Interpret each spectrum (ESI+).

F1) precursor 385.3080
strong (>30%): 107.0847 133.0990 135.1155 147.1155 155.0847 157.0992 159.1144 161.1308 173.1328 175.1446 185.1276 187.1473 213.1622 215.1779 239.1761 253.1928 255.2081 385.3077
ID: Ion formula C26H41O2+; adduct and structure open. This scan alone may not settle the call. Some main peaks are unassigned, so the spectrum may be mixed. Retention time: 413 s.

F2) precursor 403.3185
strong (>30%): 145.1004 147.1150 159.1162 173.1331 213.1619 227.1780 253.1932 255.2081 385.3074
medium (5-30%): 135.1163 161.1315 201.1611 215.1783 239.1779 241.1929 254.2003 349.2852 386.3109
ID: Precursor loses H2O to 385.3074, 3 H2O to 349.2852. Ion formula C26H43O3+; adduct and structure open. This scan alone may not settle the call. Retention time: 413 s.
Chance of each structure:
- CC(CCC(O)CCO)C1CCC2C3C(O)CC4CC(O)CCC4(C)C3CC(O)C12C as [M+H-2H2O]+ 0.18
- C=C1C(O)CC(=CC=C2CCCC3(C)C2CCC3C(C)CCCC(C)O)CC1O as [M+H]+ 0.05
- something else 0.77

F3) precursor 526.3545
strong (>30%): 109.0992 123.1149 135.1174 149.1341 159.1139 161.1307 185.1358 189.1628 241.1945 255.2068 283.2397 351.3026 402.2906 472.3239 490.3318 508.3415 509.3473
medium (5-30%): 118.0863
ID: Precursor loses H2O to 508.3415, 2 H2O to 490.3318, 3 H2O to 472.3239. [M+H]+ of C29H51NO5S; a weak lead is CSCCC(NCCCC(C)C1CCC2C3C(O)CC4CC(O)CCC4(C)C3CC(O)C12C)C(=O)O or something close to it. Retention time: 416 s.
Chance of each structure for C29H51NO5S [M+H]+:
- CSCCC(NCCCC(C)C1CCC2C3C(O)CC4CC(O)CCC4(C)C3CC(O)C12C)C(=O)O 0.24
- CCC1C(O)C2C3CCC(C(C)CCC(=O)NS(=O)(=O)C(C)C)C3(C)CCC2C2(C)CCC(O)CC12 0.11
- something else 0.65

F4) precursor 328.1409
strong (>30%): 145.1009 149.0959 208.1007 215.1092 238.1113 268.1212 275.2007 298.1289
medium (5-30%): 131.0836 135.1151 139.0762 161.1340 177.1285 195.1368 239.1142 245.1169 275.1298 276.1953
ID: Precursor loses CH2O to 298.1289. By mass alone: 149.0959 C10H13O+, 145.1009 C11H13+. No formula scored well. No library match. Retention time: 418 s.

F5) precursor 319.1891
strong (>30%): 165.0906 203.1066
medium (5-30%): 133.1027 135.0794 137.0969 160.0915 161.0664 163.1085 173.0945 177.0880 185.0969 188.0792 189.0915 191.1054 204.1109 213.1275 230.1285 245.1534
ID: Fragments: 203.1066 C13H15O2+, 165.0906 C10H13O2+. Tentative composition C19H27O4+. Retention time: 421 s.

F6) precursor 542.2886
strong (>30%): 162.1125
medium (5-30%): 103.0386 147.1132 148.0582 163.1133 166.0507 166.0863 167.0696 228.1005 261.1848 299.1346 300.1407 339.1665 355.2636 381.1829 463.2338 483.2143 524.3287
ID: Precursor loses C3H9N to 483.2143. By mass alone: 162.1125 C7H16NO3+, 103.0386 C4H7O3+. No formula scored well. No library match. Retention time: 422 s.

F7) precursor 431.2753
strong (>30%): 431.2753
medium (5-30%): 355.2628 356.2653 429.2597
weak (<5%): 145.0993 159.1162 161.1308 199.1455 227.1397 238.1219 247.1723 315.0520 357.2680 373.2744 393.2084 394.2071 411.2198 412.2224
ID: Fragment formulas: 355.2628 C24H35O2+, 159.1162 C12H15+. Ion formula C24H40NaO5+; adduct and structure open. Retention time: 423 s.

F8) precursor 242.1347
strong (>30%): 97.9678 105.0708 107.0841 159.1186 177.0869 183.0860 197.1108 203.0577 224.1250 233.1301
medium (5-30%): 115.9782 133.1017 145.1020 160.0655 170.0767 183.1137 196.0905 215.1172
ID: Precursor loses H2O to 224.1250. No formula scored well. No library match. Retention time: 432 s.

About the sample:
The study covers: Homo sapiens, Rattus norvegicus
Mass spectrometer: maXis
Preparation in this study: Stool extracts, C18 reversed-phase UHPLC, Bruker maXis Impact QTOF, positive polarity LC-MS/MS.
Sample metadata: material: stool; method: C18 RP-UHPLC, positive mode, Bruker maXis Impact
Study: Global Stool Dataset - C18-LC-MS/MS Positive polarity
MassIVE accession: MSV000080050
